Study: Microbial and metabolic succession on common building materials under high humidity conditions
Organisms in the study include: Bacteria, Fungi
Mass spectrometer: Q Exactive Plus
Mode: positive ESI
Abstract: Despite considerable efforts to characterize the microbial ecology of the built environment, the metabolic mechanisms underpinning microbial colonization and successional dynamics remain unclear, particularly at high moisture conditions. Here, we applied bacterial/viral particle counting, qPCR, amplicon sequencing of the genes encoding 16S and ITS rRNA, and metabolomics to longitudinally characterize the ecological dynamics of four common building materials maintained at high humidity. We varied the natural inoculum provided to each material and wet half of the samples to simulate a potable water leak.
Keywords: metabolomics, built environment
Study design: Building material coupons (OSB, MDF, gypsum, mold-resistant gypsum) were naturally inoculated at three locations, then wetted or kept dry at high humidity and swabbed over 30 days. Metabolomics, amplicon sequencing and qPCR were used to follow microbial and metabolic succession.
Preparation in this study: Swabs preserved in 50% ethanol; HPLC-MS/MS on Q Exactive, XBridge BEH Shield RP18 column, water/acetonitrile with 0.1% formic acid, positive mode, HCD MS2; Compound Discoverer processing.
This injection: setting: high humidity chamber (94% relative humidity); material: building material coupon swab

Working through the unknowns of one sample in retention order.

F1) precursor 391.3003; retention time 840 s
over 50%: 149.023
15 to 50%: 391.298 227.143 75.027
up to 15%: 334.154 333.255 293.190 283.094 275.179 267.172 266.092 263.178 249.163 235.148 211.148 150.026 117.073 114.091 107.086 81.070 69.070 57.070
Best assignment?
By mass alone: 114.091 C6H12NO+, 107.086 C8H11+, 81.070 C6H9+, 69.070 C5H9+.

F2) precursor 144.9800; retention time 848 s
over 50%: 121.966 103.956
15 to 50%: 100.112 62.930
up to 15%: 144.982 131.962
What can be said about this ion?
Likely inorganic or metal-containing ion. Estimated probability 0.80.

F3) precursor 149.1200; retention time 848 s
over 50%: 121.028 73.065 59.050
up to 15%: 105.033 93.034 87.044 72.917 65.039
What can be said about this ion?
Not annotated.
